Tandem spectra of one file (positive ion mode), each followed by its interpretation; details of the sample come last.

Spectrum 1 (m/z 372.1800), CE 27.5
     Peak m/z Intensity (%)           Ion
      58.0661             5      C3H8N+
     149.0600             5     C9H9O2+
     191.1071            12   C12H15O2+
     192.1022            20  C11H14NO2+
     194.0812             9  C10H12NO3+
     206.1175            17  C12H16NO2+
     208.0971            14  C11H14NO3+
     239.0927             7
     256.0595             8
     263.0702             6
     284.0933             6
     296.0935             5
     298.0720             4
     299.0917             6 C17H15O5+ (C4H11N lost)
     312.0880            10
     313.0931            10
     325.1312             4 C19H19NO4+•
     327.0862             5
     340.1547            11 C20H22NO4+ (CH4O lost)
     354.0963            10
     354.1345             7
     372.1811           100   precursor
Best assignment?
Likely formula C21H25NO5 ([M+H]+, ion C21H26NO5+).

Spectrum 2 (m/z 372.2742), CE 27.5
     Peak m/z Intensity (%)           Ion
      67.0551            17       C5H7+
      69.0707            15       C5H9+
      81.0706            46       C6H9+
      91.0549            15       C7H7+
     105.0704            16       C8H9+
     107.0860            17      C8H11+
     119.0857            19      C9H11+
     121.1012            15      C9H13+
     123.1171            35      C9H15+
     133.1013            35     C10H13+
     147.1170           100     C11H15+
     165.1275            45    C11H17O+
     175.1118            19    C12H15O+
     182.1541            40   C11H20NO+
     184.1697            36   C11H22NO+
     193.1220            18   C12H17O2+
     210.1490            86  C12H20NO2+
     215.1279            16   C11H19O4+
     228.1595            47  C12H22NO3+
     229.1446            17
     269.2670            47
     336.2500            18
What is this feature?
Ion formula probably C20H38NO5+.

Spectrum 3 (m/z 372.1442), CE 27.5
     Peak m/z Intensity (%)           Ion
     164.0705           100   C9H10NO2+
     372.1444            42   precursor
Best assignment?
Likely formula C20H21NO6 ([M+H]+, ion C20H22NO6+).
Possible structures for C20H21NO6 [M+H]+ (probability): CC(=O)c1c(C)[nH]c(C(=O)OCC(=O)c2ccc3c(c2)OCCCO3)c1C (0.15); not listed (0.85)

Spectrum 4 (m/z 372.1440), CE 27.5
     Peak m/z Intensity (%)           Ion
      58.0661            66      C3H8N+
     151.0390             8     C8H7O3+
     153.0547             5     C8H9O3+
     191.1070            15   C12H15O2+
     192.1019           100  C11H14NO2+
     194.0816            11  C10H12NO3+
     206.1176            51  C12H16NO2+
     241.1099            22 C15H15NO2+•
     253.1095             8
     297.1001             5
     298.1069            26 C17H16NO4+ (C3H6O2 lost)
     309.0991             5
     340.1549             9
     354.1335             4 C20H20NO5+ (H2O lost)
     372.1420            56   precursor
Identity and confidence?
Likely formula C20H21NO6 ([M+H]+, ion C20H22NO6+).

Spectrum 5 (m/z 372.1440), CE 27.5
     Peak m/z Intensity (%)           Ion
      58.0661            66      C3H8N+
     151.0390             8     C8H7O3+
     153.0547             5     C8H9O3+
     191.1070            15   C12H15O2+
     192.1019           100  C11H14NO2+
     194.0816            11  C10H12NO3+
     206.1176            51  C12H16NO2+
     241.1099            22 C15H15NO2+•
     253.1095             8
     297.1001             5
     298.1069            26 C17H16NO4+ (C3H6O2 lost)
     309.0991             5
     340.1549             9
     354.1335             4 C20H20NO5+ (H2O lost)
     372.1420            56   precursor
Identity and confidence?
Likely formula C20H21NO6 ([M+H]+, ion C20H22NO6+).

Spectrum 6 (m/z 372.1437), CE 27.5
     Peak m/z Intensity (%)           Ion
     204.1024             4  C12H14NO2+
     298.1055             5
     312.0870             7 C17H14NO5+ (C3H8O lost)
     342.0972            17 C18H16NO6+ (C2H6 lost)
     357.1203           100 C19H19NO6+•
     372.1438            77   precursor
Best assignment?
Likely formula C20H21NO6 ([M+H]+, ion C20H22NO6+).

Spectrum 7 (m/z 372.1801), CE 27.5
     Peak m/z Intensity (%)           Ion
      58.0661           100      C3H8N+
     121.0650            16      C8H9O+
     149.0596            30     C9H9O2+
     191.0703            23   C11H11O3+
     191.1065             8   C12H15O2+
     192.1021            21  C11H14NO2+
     206.1175            23  C12H16NO2+
     298.1061             7
     299.0909             7 C17H15O5+ (C4H11N lost)
     327.0862             7
     372.1816            48   precursor
What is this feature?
Ion formula probably C21H26NO5+.

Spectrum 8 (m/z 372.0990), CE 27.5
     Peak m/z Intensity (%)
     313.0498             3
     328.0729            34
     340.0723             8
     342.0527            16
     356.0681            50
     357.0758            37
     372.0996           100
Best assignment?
Precursor loses CH4O to 340.0723. Ranked ion formulas (unconfirmed): C19H19NO5P+, score 0.18; C20H19ClNO4+, score 0.12; C16H19N3NaO4S+, score 0.10. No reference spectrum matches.

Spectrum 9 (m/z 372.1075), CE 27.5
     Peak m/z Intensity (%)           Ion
     116.0498            25      C8H6N+
     118.0654             5      C8H8N+
     134.0602            16     C8H8NO+
     144.0445            40     C9H6NO+
     146.0599             8     C9H8NO+
     147.0441            48     C9H7O2+
     162.0553            10    C9H8NO2+
     174.0550           100   C10H8NO2+
     175.0628             7
     181.0495            23     C9H9O4+
     190.0863             8  C11H12NO2+
     192.0658            19  C10H10NO3+
     372.1071            93   precursor
What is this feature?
Ion formula probably C19H18NO7+.

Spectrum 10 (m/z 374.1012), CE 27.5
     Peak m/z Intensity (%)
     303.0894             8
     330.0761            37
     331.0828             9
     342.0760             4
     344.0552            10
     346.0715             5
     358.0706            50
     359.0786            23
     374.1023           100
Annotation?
Ranked ion formulas (unconfirmed): C14H20N3O7S+, score 0.35; C22H16NO5+, score 0.10. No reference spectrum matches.

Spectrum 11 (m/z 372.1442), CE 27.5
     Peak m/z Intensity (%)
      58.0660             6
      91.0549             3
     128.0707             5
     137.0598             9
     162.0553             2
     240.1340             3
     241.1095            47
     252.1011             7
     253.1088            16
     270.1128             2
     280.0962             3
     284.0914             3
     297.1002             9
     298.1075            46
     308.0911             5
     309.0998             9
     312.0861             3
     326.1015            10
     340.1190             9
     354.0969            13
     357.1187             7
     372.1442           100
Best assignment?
Precursor loses CH4O to 340.1190, C2H6O to 326.1015. By mass alone: 128.0707 C6H10NO2+, 91.0549 C7H7+. Formula: undetermined. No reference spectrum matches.

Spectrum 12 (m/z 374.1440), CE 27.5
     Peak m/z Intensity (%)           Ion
      58.0660            11
      85.0291            12     C4H5O2+
     145.0285            31     C9H5O2+
     177.0546           100    C10H9O3+
     195.0652            50   C10H11O4+
     341.1616             4
Annotation?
Tentatively COc1cc(C=CC(=O)O)ccc1OC1OC(CO)C(O)C(O)C1O or a related isomer (C16H20O9, [M+NH4]+). Likely class: Organooxygen compounds.
Possible structures for C16H20O9 [M+NH4]+ (probability): COc1cc(C=CC(=O)O)ccc1OC1OC(CO)C(O)C(O)C1O (0.61); Feruloyl Hexoside, COc1cc(C=CC(=O)OC2OC(CO)C(O)C(O)C2O)ccc1O (0.12); not listed (0.27)

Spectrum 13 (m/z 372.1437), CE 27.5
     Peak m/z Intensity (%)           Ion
     204.1024             4  C12H14NO2+
     298.1055             5
     312.0870             7 C17H14NO5+ (C3H8O lost)
     342.0972            17 C18H16NO6+ (C2H6 lost)
     357.1203           100 C19H19NO6+•
     372.1438            77   precursor
Identity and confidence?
Likely formula C20H21NO6 ([M+H]+, ion C20H22NO6+).

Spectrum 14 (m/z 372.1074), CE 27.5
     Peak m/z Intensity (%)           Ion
     162.0549            12    C9H8NO2+
     165.0546             7     C9H9O3+
     206.1176           100
     295.0831             4
     310.0711            11 C17H12NO5+ (C2H6O2 lost)
     311.0783             6
     324.0502             6 C17H10NO6+ (C2H8O lost)
     326.1021            14 C18H16NO5+ (CH2O2 lost)
     339.0738            20 C18H13NO6+•
     354.0970            86 C19H16NO6+ (H2O lost)
     372.1071            74   precursor
What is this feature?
Likely formula C19H17NO7 ([M+H]+, ion C19H18NO7+).
Possible structures for C19H17NO7 [M+H]+ (probability): COc1ccc2c(c1OC)C(=O)N1CCc3cc(O)c(O)cc3C1(O)C2=O (in silico) (0.06); COc1cc2c(cc1OC)N1C(=O)c3c(ccc(OC)c3OC)C1OC2=O (0.05); not listed (0.89)

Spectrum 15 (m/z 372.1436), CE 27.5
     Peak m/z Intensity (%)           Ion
      58.0660           100      C3H8N+
     151.0393            10     C8H7O3+
     153.0546             5     C8H9O3+
     160.0883             6
     190.0991             5
     191.1068            22   C12H15O2+
     194.0812            12  C10H12NO3+
     204.1018            14  C12H14NO2+
     206.1181            12  C12H16NO2+
     220.1330             7  C13H18NO2+
     222.1123            94  C12H16NO3+
     239.0700            13   C15H11O3+
     256.0729             7
     267.0653            10   C16H11O4+
     284.0676            38  C16H12O5+•
     299.0912            85 C17H15O5+ (C3H7NO lost)
     308.0917             5 C18H14NO4+ (C2H8O2 lost)
     312.0625             6
     327.0860            68 C18H15O6+ (C2H7N lost)
     354.1704             6
     372.1413            62   precursor
Best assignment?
Likely formula C20H21NO6 ([M+H]+, ion C20H22NO6+).

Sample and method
Organism listed for the study: Coptis chinensis
Acquired on: Q Exactive
Title: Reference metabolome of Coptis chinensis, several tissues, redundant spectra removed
